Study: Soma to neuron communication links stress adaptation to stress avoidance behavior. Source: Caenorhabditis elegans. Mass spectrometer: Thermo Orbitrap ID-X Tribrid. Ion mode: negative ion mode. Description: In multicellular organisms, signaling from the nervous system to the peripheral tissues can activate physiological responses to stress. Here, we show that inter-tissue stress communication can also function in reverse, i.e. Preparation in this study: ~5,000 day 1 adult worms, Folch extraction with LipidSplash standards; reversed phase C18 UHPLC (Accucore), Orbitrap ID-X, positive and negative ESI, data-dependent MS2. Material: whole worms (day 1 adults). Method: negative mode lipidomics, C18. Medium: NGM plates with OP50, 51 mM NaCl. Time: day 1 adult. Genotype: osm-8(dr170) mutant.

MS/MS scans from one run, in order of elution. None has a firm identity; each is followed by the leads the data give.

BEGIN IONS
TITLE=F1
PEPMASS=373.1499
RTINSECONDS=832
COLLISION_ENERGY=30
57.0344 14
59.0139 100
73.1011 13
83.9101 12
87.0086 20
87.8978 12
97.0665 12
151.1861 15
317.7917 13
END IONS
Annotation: Tentative composition C17H25O9-. This scan alone may not settle the call. The spectrum may be mixed.
Peaks:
57.0344 C3H5O-
59.0139 C2H3O2-
87.0086 C3H3O3-
97.0665 C6H9O-

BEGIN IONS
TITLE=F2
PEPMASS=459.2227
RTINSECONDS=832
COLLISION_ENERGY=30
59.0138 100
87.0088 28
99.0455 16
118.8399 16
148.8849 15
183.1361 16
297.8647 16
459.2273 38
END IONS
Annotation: Tentative composition C22H35O10-. The spectrum may be mixed.
Peaks:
59.0138 C2H3O2-
87.0088 C3H3O3-
99.0455 C5H7O2-
459.2273 precursor

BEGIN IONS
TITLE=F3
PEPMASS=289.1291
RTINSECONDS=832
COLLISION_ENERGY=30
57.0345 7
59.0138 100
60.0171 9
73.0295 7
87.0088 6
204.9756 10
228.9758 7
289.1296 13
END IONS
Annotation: Tentative composition C13H21O7-. This scan alone may not settle the call. The spectrum may be mixed.
Peaks:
57.0345 C3H5O-
59.0138 C2H3O2-
73.0295 C3H5O2-
87.0088 C3H3O3-
289.1296 precursor
